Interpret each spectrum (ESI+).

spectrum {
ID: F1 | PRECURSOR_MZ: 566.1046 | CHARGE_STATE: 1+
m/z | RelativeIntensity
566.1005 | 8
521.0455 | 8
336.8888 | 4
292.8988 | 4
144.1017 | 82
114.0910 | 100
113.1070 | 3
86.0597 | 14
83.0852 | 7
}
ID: Low-mass fragments fit 144.1017 C7H14NO2+, 114.0910 C6H12NO+, 86.0597 C4H8NO+, 83.0852 C6H11+. RT = 5.5 min

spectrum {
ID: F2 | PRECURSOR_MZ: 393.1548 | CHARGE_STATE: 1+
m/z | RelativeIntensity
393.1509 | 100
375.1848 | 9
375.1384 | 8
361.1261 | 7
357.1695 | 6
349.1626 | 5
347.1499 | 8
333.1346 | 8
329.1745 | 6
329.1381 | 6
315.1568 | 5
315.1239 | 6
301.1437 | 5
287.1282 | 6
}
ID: Ion formula probably C20H25O8+. RT = 5.6 min

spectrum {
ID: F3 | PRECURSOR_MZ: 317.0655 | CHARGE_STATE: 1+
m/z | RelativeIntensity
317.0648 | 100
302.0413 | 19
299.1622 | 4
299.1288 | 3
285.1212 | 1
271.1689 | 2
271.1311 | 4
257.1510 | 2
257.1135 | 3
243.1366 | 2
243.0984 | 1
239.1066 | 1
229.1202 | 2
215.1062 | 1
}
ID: Composition C16H13O7+; not identified further. RT = 5.6 min

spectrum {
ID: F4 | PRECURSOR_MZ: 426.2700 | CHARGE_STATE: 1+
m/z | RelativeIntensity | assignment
408.2230 | 7 | 
394.1485 | 9 | 
391.1708 | 6 | 
390.2256 | 6 | 
363.1784 | 7 | 
363.1412 | 7 | 
348.1441 | 5 | 
345.1688 | 8 | 
234.1119 | 100 | C13H16NO3+
216.1018 | 18 | C13H14NO2+
215.1276 | 24 | C11H19O4+
173.0961 | 25 | C12H13O+
161.0957 | 12 | C11H13O+
99.0542 | 7 | 
}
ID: Ion formula probably C19H40NO9+. This scan alone may not settle the call. RT = 5.6 min

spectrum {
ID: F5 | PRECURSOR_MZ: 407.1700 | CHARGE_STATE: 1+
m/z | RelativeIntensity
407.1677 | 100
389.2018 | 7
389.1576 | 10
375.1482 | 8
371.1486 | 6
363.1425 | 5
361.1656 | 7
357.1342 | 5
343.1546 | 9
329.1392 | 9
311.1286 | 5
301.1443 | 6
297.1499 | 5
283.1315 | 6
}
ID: Composition C21H27O8+; not identified further. RT = 5.6 min

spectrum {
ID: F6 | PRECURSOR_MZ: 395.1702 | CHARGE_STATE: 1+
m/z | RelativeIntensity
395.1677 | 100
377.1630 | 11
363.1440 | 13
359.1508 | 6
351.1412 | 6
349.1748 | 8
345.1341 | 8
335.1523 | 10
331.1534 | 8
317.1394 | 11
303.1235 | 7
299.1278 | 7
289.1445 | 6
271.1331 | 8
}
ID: Composition C20H27O8+; not identified further. This scan alone may not settle the call. RT = 5.7 min

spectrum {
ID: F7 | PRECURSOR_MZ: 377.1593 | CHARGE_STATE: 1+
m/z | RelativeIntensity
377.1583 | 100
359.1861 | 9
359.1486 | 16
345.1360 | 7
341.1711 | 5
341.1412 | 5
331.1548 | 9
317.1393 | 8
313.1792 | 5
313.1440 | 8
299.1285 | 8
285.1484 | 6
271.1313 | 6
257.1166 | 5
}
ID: Ion C20H25O7+, likely [M+H]+ of C20H24O7; structure open. RT = 5.7 min

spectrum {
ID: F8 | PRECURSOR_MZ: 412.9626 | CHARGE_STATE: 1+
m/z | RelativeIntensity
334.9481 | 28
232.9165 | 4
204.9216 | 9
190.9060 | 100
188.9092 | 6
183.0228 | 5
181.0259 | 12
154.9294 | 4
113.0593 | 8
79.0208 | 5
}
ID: Likely inorganic or metal-containing ion. RT = 5.7 min

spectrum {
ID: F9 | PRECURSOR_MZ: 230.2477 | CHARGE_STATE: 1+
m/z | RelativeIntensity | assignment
230.2469 | 100 | C14H32NO+ precursor
212.2365 | 24 | C14H30N+
198.1839 | 1 | 
}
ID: Ion C14H32NO+, likely [M+H]+ of C14H31NO; structure open. RT = 5.8 min.
Ranked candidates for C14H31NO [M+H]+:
12-(dimethylamino)dodecan-6-ol, CCCCCC(O)CCCCCCN(C)C (0.30)
1-(dimethylamino)dodecan-2-ol, CCCCCCCCCCC(O)CN(C)C (0.10)
14-aminotetradecan-1-ol, NCCCCCCCCCCCCCCO (0.07)
not listed (0.53)

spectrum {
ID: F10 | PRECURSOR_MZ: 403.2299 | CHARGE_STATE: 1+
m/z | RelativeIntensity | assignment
403.2300 | 100 | C18H36NaO8+ precursor
385.2023 | 1 | 
385.1637 | 2 | 
359.3053 | 1 | 
359.1467 | 1 | 
357.1691 | 1 | 
343.1548 | 1 | 
339.1593 | 1 | 
332.2123 | 2 | 
331.2086 | 29 | C15H32NaO6+
}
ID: Composition C18H36NaO8+; not identified further. This scan alone may not settle the call. RT = 5.9 min

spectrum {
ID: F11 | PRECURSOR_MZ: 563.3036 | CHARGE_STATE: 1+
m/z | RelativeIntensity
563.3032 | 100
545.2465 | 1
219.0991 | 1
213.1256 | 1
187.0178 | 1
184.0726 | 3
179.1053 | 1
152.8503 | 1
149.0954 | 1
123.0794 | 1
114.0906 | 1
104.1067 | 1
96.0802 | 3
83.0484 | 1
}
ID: Low-mass fragments fit 149.0954 C10H13O+, 114.0906 C6H12NO+, 104.1067 C5H14NO+, 96.0802 C6H10N+, 83.0484 C5H7O+. RT = 5.9 min

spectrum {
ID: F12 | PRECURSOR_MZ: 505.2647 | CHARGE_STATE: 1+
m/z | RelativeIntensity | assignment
378.3542 | 10 | 
377.3515 | 100 | 
360.3242 | 7 | 
306.2779 | 16 | 
263.0282 | 6 | C11H7N2O6+
203.1789 | 8 | C15H23+
157.1694 | 35 | C9H21N2+
140.1429 | 27 | C9H18N+
135.1163 | 13 | C10H15+
123.1164 | 12 | C9H15+
109.1008 | 7 | C8H13+
93.0695 | 8 | C7H9+
81.0694 | 14 | C6H9+
72.0803 | 31 | C4H10N+
}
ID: Ion formula probably C25H37N4O7+. The call may need more than this one scan. RT = 6.0 min

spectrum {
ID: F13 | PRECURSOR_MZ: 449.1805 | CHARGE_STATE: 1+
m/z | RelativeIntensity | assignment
449.1782 | 100 | C23H29O9+ precursor
431.1649 | 8 | 
417.1542 | 5 | C22H25O8+
405.1887 | 5 | C22H29O7+
405.1487 | 3 | 
389.2055 | 5 | 
389.1603 | 5 | 
388.2033 | 4 | 
387.1774 | 3 | 
385.1649 | 3 | 
371.1497 | 4 | 
329.1385 | 3 | 
173.0962 | 3 | C12H13O+
135.0805 | 3 | C9H11O+
}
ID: Composition C23H29O9+; not identified further. RT = 6.1 min

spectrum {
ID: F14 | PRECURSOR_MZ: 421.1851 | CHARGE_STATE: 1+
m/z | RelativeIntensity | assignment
421.1867 | 100 | C22H29O8+ precursor
403.1731 | 11 | C22H27O7+
389.1147 | 7 | 
385.1627 | 7 | C22H25O6+
377.1954 | 5 | C21H29O6+
377.1530 | 8 | 
375.1792 | 6 | C21H27O6+
361.1667 | 7 | 
357.1685 | 7 | C21H25O5+
343.1537 | 10 | C20H23O5+
329.1371 | 6 | C19H21O5+
325.1429 | 5 | C20H21O4+
297.1482 | 6 | C19H21O3+
283.1312 | 6 | C18H19O3+
}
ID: Ion C22H29O8+, likely [M+H]+ of C22H28O8; structure open. RT = 6.1 min

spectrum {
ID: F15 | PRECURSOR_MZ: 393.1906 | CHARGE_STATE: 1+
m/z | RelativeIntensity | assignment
393.1888 | 100 | C21H29O7+ precursor
375.1806 | 21 | 
375.1381 | 12 | 
361.1668 | 13 | 
361.1263 | 14 | 
357.1681 | 12 | C21H25O5+
349.1624 | 14 | 
347.1855 | 12 | 
333.1649 | 13 | 
333.1385 | 13 | 
329.1733 | 14 | C20H25O4+
315.1579 | 16 | C19H23O4+
315.1218 | 10 | C18H19O5+
297.1476 | 10 | C19H21O3+
}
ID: Composition C21H29O7+; not identified further. RT = 6.2 min.
Ranked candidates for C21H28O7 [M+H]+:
COC1=C(C)C2CC(=O)OC3C(O)C4C(C)CC(O)C(=O)C4(C)C(C1=O)C23C (0.14)
COC1=CC(=O)C2CC3OC(=O)CC4C(C)C(OC)C(O)C(C2(C)C1=O)C34C (0.09)
COC1=CC(C)C2CC3OC(=O)CC4C(C)(O)C(O)C(=O)C(C2(C)C1=O)C34C (0.08)
COC1=CC(C)C2CC3OC(=O)CC4C(C)(O)C(=O)C(O)C(C2(C)C1=O)C34C (0.08)
not listed (0.61)

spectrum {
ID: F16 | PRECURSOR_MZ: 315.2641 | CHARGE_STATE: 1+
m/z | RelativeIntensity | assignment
269.1531 | 3 | 
212.2005 | 100 | C13H26NO+ from *CCCNC(=O)CCCCCCCCC
}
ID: [M+H]+ of C17H34N2O3, probably 2-[3-(decanoylamino)propyl-dimethylazaniumyl]acetate, CCCCCCCCCC(=O)NCCC[N+](C)(C)CC(=O)[O-]. RT = 6.2 min.
Ranked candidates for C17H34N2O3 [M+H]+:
2-[3-(decanoylamino)propyl-dimethylazaniumyl]acetate, CCCCCCCCCC(=O)NCCC[N+](C)(C)CC(=O)[O-] (0.72)
not listed (0.28)

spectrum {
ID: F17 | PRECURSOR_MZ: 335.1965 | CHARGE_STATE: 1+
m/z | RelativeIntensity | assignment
307.2008 | 4 | C17H27N2O3+
303.1699 | 14 | C17H23N2O3+
275.1752 | 23 | C16H23N2O2+
261.1605 | 4 | 
210.1122 | 14 | C11H16NO3+
182.1172 | 100 | C10H16NO2+
178.0860 | 31 | C10H12NO2+
150.0911 | 22 | C9H12NO+
126.0910 | 12 | C7H12NO+
108.0804 | 9 | C7H10N+
}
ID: Ion C18H27N2O4+, likely [M+H]+ of C18H26N2O4; structure open. RT = 6.3 min

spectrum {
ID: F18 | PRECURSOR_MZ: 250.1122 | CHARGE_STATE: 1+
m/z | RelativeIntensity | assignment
250.1112 | 80 | C11H16N5S+ precursor
194.0489 | 17 | C7H8N5S+ from *CNc1nc(SC)nc2nc[nH]c12
190.1219 | 6 | 
182.0491 | 100 | C6H8N5S+ from *Nc1nc(SC)nc2nc[nH]c12
}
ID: [M+H]+ of C11H15N5S, probably N-(3-methylbut-2-enyl)-2-methylsulfanyl-7H-purin-6-amine, CSc1nc(NCC=C(C)C)c2[nH]cnc2n1. RT = 6.3 min.
Ranked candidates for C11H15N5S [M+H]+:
N-(3-methylbut-2-enyl)-2-methylsulfanyl-7H-purin-6-amine, CSc1nc(NCC=C(C)C)c2[nH]cnc2n1 (0.75)
not listed (0.25)

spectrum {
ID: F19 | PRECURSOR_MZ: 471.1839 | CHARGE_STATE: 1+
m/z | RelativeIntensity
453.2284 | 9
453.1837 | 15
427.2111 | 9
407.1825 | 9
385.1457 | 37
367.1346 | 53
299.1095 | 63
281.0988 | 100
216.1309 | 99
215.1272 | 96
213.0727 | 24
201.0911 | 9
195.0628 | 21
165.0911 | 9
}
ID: Not annotated. RT = 6.3 min

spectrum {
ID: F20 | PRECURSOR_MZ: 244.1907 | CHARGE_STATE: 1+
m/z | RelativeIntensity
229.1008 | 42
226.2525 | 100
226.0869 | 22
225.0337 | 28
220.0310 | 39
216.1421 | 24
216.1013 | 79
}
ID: Composition C13H26NO3+; not identified further. This scan alone may not settle the call. RT = 6.4 min

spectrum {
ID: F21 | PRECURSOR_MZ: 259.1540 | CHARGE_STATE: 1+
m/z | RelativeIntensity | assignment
259.1520 | 100 | C13H23O5+ precursor
241.2713 | 5 | 
241.1216 | 6 | 
231.1519 | 8 | 
231.1000 | 4 | 
217.1221 | 4 | 
215.1272 | 72 | C11H19O4+
213.1269 | 6 | 
199.1112 | 6 | 
199.0744 | 5 | 
197.1163 | 6 | C11H17O3+
171.1156 | 4 | 
125.0957 | 9 | C8H13O+
97.1007 | 4 | C7H13+
}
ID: Ion C13H23O5+, likely [M+H]+ of C13H22O5; structure open. This scan alone may not settle the call. RT = 6.5 min.
Ranked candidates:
1,4,7-trioxacyclohexadecane-8,16-dione, O=C1CCCCCCCC(=O)OCCOCCO1 as [M+H]+ (0.44)
9-[2-(2-hydroxyethoxy)ethoxy]-9-oxononanoic acid, O=C(O)CCCCCCCC(=O)OCCOCCO as [M+H-H2O]+ (0.04)
bis(2-hydroxyethyl) nonanedioate, O=C(CCCCCCCC(=O)OCCO)OCCO as [M+H-H2O]+ (0.03)
not listed (0.49)

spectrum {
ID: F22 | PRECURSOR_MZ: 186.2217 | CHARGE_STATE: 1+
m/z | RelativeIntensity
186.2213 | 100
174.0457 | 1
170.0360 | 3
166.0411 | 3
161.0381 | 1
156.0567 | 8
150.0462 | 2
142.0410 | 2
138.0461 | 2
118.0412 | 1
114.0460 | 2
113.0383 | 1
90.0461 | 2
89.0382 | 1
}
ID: Unknown. RT = 6.6 min

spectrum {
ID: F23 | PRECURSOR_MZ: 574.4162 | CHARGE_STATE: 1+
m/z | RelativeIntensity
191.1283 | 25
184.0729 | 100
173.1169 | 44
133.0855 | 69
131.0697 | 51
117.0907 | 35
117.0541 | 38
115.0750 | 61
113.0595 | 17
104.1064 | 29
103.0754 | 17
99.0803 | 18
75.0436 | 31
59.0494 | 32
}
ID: Low-mass fragments fit 173.1169 C9H17O3+, 133.0855 C6H13O3+, 131.0697 C6H11O3+, 117.0907 C6H13O2+, 117.0541 C5H9O3+, 115.0750 C6H11O2+, 113.0595 C6H9O2+, 104.1064 C5H14NO+, 103.0754 C5H11O2+, 99.0803 C6H11O+, 75.0436 C3H7O2+, 59.0494 C3H7O+. RT = 6.6 min

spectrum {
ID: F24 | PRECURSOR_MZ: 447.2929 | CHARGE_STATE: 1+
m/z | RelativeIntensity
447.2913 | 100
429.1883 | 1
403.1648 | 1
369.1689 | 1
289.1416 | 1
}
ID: Composition C21H44NaO8+; not identified further. This ion alone may not settle the call. RT = 6.6 min

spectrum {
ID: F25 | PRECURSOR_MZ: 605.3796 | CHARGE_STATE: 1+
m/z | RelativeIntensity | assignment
605.3804 | 87 | C33H53N2O8+ precursor
587.3597 | 6 | 
587.2295 | 4 | 
156.1014 | 100 | C8H14NO2+
}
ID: Ion formula probably C33H53N2O8+. RT = 6.7 min

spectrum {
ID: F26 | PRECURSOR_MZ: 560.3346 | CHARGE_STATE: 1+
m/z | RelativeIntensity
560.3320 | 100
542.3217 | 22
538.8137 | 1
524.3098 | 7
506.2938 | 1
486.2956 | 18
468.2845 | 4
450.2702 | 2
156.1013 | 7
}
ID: Precursor loses H2O to 542.3217. Low-mass fragments fit 156.1013 C8H14NO2+. Formula candidates: C30H46N3O7+, score 0.09. RT = 6.7 min

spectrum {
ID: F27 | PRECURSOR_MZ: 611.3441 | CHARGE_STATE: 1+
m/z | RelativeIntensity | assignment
293.1852 | 72 | C16H25N2O3+
275.1748 | 47 | C16H23N2O2+
233.1644 | 3 | 
184.0726 | 6 | 
168.1015 | 100 | C9H14NO2+
150.0910 | 19 | C9H12NO+
108.0803 | 3 | 
}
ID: Composition C33H47N4O7+; not identified further. Likely class: Tetrapyrroles and derivatives. This scan alone may not settle the call. RT = 6.8 min

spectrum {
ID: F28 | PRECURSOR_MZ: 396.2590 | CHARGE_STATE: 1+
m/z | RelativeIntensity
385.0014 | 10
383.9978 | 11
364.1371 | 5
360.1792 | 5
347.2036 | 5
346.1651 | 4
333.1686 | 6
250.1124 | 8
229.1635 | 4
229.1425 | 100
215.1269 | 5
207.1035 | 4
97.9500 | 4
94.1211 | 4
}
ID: Composition C18H38NO8+; not identified further. This scan alone may not settle the call. RT = 6.8 min

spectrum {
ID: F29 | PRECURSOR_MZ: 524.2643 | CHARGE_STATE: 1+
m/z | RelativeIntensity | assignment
524.2631 | 100 | C30H38NO7+ precursor
465.2447 | 2 | 
464.2423 | 5 | C28H34NO5+
437.2500 | 5 | 
436.2472 | 17 | C27H34NO4+
421.2558 | 4 | 
420.2524 | 13 | C27H34NO3+
395.2400 | 1 | 
394.2363 | 5 | C25H32NO3+
}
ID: Ion formula probably C30H38NO7+. RT = 6.8 min

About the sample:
Source given for the study: environmental samples
MS platform: LTQ Orbitrap Elite
Study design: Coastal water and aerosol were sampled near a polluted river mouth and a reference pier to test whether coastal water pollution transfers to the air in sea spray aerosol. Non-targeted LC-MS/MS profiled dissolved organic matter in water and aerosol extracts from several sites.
Sample: extract: PPL solid-phase extraction; method: LC-MS/MS positive mode, LTQ Orbitrap Elite; latitude and longitude as deposited: 32.58 N, 117.13 W; setting: surf zone; material: seawater or river water; site: Imperial Beach
Data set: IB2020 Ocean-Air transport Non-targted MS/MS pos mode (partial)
